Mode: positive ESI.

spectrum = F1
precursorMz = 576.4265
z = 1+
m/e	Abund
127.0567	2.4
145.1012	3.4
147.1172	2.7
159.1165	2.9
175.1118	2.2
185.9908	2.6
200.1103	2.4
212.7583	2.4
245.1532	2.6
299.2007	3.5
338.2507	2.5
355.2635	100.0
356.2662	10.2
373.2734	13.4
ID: Assigned ions: 373.2734 C24H37O3+, 355.2635 C24H35O2+. Best ion formula, uncertain: C34H58NO6+. Confidence 0.57. RT 7.4 min.

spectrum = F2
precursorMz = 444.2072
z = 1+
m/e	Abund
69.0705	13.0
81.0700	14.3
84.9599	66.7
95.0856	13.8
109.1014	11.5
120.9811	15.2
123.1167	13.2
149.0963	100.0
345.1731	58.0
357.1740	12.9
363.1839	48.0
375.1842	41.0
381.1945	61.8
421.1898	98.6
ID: Small ions: 149.0963 C10H13O+, 123.1167 C9H15+, 109.1014 C8H13+, 95.0856 C7H11+, 81.0700 C6H9+, 69.0705 C5H9+. RT 5.6 min.

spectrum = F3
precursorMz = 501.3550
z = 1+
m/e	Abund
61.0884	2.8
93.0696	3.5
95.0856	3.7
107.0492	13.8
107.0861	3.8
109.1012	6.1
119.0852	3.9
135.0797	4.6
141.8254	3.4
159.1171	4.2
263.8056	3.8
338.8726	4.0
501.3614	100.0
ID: Small ions: 159.1171 C12H15+, 119.0852 C9H11+, 109.1012 C8H13+, 107.0861 C8H11+, 107.0492 C7H7O+, 95.0856 C7H11+, 93.0696 C7H9+. RT 5.4 min.

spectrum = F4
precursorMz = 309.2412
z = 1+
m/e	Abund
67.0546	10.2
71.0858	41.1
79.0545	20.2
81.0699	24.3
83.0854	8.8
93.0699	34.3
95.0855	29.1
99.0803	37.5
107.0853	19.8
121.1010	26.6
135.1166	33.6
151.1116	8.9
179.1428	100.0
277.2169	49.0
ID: Main product ions: 277.2169 C18H29O2+, 179.1428 C12H19O+, 135.1166 C10H15+, 99.0803 C6H11O+, 93.0699 C7H9+, 71.0858 C5H11+. A weak lead: FA 18:3;O methyl ester, C19H32O3, [M+H]+. Confidence 0.64. RT 7.3 min.

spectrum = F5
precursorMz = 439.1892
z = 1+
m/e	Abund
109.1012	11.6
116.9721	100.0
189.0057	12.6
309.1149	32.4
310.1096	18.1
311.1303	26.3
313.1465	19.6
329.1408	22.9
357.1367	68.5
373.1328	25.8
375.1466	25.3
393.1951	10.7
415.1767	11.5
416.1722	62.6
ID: Small ions: 109.1012 C8H13+. RT 6.8 min.

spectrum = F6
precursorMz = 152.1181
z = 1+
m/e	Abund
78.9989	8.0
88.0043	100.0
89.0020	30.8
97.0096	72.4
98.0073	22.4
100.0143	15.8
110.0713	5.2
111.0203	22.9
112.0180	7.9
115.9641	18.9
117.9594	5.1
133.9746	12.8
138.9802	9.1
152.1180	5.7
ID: Best ion formula, uncertain: C8H14N3+. This spectrum alone may not be enough to confirm it. Some main peaks are unassigned, so the spectrum may be mixed. RT 8.9 min.

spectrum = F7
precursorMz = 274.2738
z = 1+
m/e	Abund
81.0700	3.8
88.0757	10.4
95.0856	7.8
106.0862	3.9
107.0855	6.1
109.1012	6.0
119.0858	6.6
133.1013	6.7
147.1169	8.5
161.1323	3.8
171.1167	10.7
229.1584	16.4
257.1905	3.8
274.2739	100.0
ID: Fragments: 95.0856 C7H11+, 88.0757 C4H10NO+. Best ion formula, uncertain: C16H36NO2+. RT 5.7 min.

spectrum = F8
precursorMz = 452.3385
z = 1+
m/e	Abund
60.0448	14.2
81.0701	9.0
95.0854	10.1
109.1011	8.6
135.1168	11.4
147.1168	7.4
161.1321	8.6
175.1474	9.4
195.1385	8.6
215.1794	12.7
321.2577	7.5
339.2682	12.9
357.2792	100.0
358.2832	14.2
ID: Main product ions: 357.2792 C24H37O2+, 339.2682 C24H35O+, 215.1794 C16H23+, 175.1474 C13H19+, 135.1168 C10H15+, 95.0854 C7H11+. [M+NH4]+ of C26H42O5; a weak lead is CC(=O)OC1CCC2(C)C(CCC3C2CC(O)C2(C)C(C(C)CCC(=O)O)CCC32)C1 or something close to it. Class: Steroids and steroid derivatives. Confidence 0.51. RT 5.7 min.
Possible structures for C26H42O5 [M+NH4]+ (probability): 0.11 CC(=O)OC1CC2CC(O)CCC2(C)C2CCC3(C)C(C(C)CCC(=O)O)CCC3C12; 0.10 CC(=O)OC1CCC2(C)C(CCC3C2CC(O)C2(C)C(C(C)CCC(=O)O)CCC32)C1; 0.09 CC(=O)OC1CCC2(C)C(C1)CC(O)C1C2CCC2(C)C(C(C)CCC(=O)O)CCC12; 0.05 CC(=O)OC1CC2C(CCC3CC(O)CCC32C)C2CCC(C(C)CCC(=O)O)C12C; 0.65 none of these

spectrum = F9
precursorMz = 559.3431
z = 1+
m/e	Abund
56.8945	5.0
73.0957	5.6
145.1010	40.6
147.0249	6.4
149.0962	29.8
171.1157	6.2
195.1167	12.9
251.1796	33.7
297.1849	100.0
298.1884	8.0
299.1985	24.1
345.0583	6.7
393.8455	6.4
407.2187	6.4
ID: Small ions: 149.0962 C10H13O+, 145.1010 C11H13+. RT 7.1 min.

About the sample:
Sample origin: Rattus norvegicus
Instrument: maXis
Run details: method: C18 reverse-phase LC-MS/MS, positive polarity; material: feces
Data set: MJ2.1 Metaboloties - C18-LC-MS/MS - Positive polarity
